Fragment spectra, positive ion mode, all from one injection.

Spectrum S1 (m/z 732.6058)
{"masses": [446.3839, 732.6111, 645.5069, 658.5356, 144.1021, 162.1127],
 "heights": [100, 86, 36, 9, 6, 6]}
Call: By mass alone: 162.1127 C7H16NO3+, 144.1021 C7H14NO2+. tR 13.1 min.

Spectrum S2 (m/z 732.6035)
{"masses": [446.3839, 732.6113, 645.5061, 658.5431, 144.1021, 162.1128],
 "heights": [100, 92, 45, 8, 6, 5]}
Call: By mass alone: 162.1128 C7H16NO3+, 144.1021 C7H14NO2+. tR 13.1 min.

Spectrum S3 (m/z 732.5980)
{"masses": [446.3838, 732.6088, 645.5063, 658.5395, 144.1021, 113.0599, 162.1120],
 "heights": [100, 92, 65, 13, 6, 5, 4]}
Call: By mass alone: 144.1021 C7H14NO2+, 113.0599 C6H9O2+. tR 13.2 min.

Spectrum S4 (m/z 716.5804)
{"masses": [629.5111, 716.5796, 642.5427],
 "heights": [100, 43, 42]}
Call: Formula candidates: C44H78NO6+ (89% of fragment height). tR 13.2 min.

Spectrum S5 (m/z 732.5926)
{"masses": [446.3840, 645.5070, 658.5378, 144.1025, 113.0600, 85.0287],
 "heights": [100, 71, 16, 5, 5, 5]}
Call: By mass alone: 144.1025 C7H14NO2+, 113.0600 C6H9O2+, 85.0287 C4H5O2+. tR 13.2 min.

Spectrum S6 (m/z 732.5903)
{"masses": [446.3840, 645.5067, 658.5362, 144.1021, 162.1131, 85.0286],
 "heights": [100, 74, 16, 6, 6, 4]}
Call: By mass alone: 162.1131 C7H16NO3+, 144.1021 C7H14NO2+. tR 13.2 min.

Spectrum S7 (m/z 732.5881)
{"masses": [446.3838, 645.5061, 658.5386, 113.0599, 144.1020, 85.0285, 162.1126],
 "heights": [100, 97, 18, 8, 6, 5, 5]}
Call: By mass alone: 144.1020 C7H14NO2+, 113.0599 C6H9O2+. tR 13.2 min.

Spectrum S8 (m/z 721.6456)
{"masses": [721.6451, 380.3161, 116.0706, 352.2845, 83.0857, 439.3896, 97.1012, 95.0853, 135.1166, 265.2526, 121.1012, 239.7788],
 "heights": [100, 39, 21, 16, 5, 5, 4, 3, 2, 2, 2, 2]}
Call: By mass alone: 135.1166 C10H15+, 121.1012 C9H13+, 116.0706 C5H10NO2+, 97.1012 C7H13+, 95.0853 C7H11+, 83.0857 C6H11+. Formula candidates: C44H85N2O5+ (76% of fragment height). tR 13.2 min.

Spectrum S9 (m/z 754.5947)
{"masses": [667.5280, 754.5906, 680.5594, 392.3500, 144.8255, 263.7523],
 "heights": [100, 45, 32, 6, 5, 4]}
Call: Formula candidates: C40H85NO9P+ (81% of fragment height). tR 13.3 min.

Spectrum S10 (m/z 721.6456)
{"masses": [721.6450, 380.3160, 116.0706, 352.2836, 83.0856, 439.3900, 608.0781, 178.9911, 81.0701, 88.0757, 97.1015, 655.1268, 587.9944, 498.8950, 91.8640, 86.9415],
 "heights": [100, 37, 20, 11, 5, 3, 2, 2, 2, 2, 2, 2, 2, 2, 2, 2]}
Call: By mass alone: 116.0706 C5H10NO2+, 97.1015 C7H13+, 88.0757 C4H10NO+, 83.0856 C6H11+, 81.0701 C6H9+. Formula candidates: C44H85N2O5+ (70% of fragment height). tR 13.3 min.

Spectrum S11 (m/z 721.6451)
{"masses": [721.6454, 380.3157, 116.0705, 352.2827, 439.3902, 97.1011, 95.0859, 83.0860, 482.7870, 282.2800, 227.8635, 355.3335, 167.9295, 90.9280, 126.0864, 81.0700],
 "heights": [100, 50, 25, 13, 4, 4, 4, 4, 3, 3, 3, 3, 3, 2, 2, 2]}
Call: By mass alone: 116.0705 C5H10NO2+, 97.1011 C7H13+, 95.0859 C7H11+, 83.0860 C6H11+. Formula candidates: C44H85N2O5+ (78% of fragment height). tR 13.4 min.

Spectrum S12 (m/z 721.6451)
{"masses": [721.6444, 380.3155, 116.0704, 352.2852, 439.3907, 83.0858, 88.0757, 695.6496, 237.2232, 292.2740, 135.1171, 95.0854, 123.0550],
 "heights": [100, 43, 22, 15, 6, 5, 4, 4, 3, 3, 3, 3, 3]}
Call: Formula candidates: C44H85N2O5+ (83% of fragment height). Assuming C44H85N2O5+: fragments: 439.3907 C26H51N2O3+, 380.3155 C23H42NO3+, 352.2852 C21H38NO3+, 135.1171 C10H15+, 123.0550 C6H7N2O+, 116.0704 C5H10NO2+, 95.0854 C7H11+, 88.0757 C4H10NO+, 83.0858 C6H11+. tR 13.5 min.

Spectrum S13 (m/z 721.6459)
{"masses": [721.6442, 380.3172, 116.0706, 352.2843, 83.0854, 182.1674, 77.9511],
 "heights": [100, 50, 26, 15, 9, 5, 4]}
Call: By mass alone: 116.0706 C5H10NO2+, 83.0854 C6H11+. Formula candidates: C44H85N2O5+ (91% of fragment height). tR 13.6 min.

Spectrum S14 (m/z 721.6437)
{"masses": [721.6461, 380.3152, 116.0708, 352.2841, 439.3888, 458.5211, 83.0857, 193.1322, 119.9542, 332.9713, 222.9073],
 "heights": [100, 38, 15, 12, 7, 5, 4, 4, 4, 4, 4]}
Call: By mass alone: 116.0708 C5H10NO2+, 83.0857 C6H11+. Formula candidates: C44H85N2O5+ (64% of fragment height). tR 13.6 min.

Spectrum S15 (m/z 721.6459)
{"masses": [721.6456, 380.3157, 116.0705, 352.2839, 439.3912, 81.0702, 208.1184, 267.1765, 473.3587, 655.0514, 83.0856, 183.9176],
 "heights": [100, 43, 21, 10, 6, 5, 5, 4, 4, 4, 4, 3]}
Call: By mass alone: 116.0705 C5H10NO2+, 83.0856 C6H11+, 81.0702 C6H9+. Formula candidates: C44H85N2O5+ (75% of fragment height). tR 13.7 min.

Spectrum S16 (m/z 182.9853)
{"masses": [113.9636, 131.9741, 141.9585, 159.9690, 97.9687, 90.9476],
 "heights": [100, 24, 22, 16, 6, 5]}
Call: Likely inorganic or metal-containing ion. Estimated probability 0.80. tR 13.8 min.

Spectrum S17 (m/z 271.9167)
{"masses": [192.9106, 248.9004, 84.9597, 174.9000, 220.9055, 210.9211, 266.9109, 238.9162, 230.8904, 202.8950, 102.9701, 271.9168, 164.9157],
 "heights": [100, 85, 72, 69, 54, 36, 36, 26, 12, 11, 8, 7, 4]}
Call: Likely inorganic or metal-containing ion. Estimated probability 0.80. tR 13.8 min.

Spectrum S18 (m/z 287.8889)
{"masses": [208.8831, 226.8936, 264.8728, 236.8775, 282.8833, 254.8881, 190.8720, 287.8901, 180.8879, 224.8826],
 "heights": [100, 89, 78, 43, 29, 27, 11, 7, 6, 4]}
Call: Likely inorganic or metal-containing ion. Estimated probability 0.80. tR 13.8 min.

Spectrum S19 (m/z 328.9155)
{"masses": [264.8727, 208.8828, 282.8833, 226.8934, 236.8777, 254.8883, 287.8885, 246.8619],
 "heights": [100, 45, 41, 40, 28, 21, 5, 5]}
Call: Likely inorganic or metal-containing ion. Estimated probability 0.80. tR 13.8 min.

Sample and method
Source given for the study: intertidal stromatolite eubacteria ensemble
Acquired on: Q Exactive
Preparation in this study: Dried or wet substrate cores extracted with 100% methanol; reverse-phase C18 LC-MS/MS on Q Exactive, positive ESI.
This injection: method: C18 reverse phase, positive ESI, Q Exactive; core depth: bottom; setting: Middle of pool; material: stromatolite substrate core; time: day 1; extract: methanol (100%)
Project: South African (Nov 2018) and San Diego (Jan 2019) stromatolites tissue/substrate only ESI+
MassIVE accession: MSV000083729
